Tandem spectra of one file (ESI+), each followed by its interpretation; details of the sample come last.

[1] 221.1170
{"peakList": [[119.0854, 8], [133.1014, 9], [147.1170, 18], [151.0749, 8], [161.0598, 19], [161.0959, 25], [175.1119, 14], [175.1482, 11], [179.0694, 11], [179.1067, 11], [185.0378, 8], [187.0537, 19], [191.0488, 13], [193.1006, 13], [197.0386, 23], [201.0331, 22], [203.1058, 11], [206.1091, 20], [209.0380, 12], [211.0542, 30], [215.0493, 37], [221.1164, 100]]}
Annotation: Best ion formula, uncertain: C13H17O3+. Retention time: 10.9 min.

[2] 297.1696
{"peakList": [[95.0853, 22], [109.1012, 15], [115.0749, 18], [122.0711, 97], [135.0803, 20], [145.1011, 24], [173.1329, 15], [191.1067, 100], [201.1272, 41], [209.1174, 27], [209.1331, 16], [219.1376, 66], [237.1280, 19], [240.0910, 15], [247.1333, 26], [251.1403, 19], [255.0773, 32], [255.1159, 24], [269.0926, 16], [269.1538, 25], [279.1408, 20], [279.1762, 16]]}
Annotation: Best ion formula, uncertain: C16H25O5+. Retention time: 11.2 min.

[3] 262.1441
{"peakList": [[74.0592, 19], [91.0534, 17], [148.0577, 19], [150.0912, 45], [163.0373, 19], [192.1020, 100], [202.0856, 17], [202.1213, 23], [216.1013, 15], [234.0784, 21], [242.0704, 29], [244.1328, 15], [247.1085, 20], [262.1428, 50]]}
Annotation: Best ion formula, uncertain: C15H20NO3+. This scan alone may not settle the call. Retention time: 11.3 min.
Annotated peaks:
74.0592: C3H8NO+
91.0534: C7H7+
150.0912: C9H12NO+
192.1020: C11H14NO2+ (C4H6O lost)
202.0856: C12H12NO2+ (C3H8O lost)
202.1213: C13H16NO+ (C2H4O2 lost)
216.1013: C13H14NO2+ (C2H6O lost)
244.1328: C15H18NO2+ (H2O lost)
262.1428: C15H20NO3+ precursor
Ranked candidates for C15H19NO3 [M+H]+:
methyl 2-(cyclohexylcarbamoyl)benzoate, COC(=O)c1ccccc1C(=O)NC1CCCCC1 (43%)
not listed (57%)

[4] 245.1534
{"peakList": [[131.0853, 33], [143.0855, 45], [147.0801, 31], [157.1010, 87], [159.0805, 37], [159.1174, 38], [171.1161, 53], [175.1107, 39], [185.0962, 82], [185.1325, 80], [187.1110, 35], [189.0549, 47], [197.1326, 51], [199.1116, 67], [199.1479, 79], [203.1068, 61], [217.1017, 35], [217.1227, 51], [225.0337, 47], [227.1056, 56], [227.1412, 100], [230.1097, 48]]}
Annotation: Losses from the precursor: C3H6 to 203.1068, CH2O2 to 199.1479, C2H6O to 199.1116, C2H4O2 to 185.1325. Small ions: 171.1161 C13H15+, 157.1010 C12H13+, 143.0855 C11H11+, 131.0853 C10H11+. Retention time: 11.3 min.

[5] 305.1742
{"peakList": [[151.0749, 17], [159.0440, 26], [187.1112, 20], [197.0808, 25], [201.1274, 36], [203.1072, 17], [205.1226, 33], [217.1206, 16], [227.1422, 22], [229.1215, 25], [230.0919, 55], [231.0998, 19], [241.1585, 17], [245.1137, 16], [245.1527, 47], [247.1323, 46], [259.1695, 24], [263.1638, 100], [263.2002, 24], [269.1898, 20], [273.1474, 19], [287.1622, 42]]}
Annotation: C18H25O4+; most likely C18H24O4 as [M+H]+. No structure assigned. Retention time: 11.4 min.
Annotated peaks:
151.0749: C9H11O2+
159.0440: C10H7O2+
187.1112: C13H15O+
197.0808: C10H13O4+
201.1274: C14H17O+
205.1226: C13H17O2+
227.1422: C16H19O+ (C2H6O3 lost)
229.1215: C15H17O2+ (C3H8O2 lost)
241.1585: C17H21O+ (CH2O2 + H2O lost)
245.1527: C16H21O2+ (C2H4O2 lost)
247.1323: C15H19O3+ (C3H6O lost)
259.1695: C17H23O2+ (CH2O2 lost)
263.1638: C16H23O3+ (C2H2O lost)
273.1474: C17H21O3+ (CH4O lost)

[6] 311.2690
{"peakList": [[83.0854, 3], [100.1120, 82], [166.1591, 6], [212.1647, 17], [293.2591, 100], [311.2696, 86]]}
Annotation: The ion is C18H35N2O2+. Retention time: 11.4 min.

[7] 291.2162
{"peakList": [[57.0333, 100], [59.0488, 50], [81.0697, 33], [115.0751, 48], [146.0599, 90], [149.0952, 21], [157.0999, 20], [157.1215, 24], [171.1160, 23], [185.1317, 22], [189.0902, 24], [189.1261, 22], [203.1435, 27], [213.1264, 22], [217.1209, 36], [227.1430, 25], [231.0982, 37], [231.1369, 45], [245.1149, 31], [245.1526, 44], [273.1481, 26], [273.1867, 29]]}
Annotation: C15H31O5+; most likely C15H30O5 as [M+H]+. No structure assigned. Retention time: 11.6 min.

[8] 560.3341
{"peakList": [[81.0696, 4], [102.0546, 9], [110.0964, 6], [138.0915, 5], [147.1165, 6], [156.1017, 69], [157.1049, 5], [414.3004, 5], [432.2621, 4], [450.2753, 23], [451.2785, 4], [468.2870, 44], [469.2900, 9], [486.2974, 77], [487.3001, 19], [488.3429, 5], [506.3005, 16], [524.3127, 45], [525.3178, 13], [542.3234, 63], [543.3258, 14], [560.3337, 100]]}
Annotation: Losses from the precursor: H2O to 542.3234, 2 H2O to 524.3127. Small ions: 156.1017 C8H14NO2+, 147.1165 C11H15+, 138.0915 C8H12NO+, 110.0964 C7H12N+, 102.0546 C4H8NO2+, 81.0696 C6H9+. Retention time: 11.6 min.

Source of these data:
Source given for the study: environmental samples
Instrument: Q Exactive
Preparation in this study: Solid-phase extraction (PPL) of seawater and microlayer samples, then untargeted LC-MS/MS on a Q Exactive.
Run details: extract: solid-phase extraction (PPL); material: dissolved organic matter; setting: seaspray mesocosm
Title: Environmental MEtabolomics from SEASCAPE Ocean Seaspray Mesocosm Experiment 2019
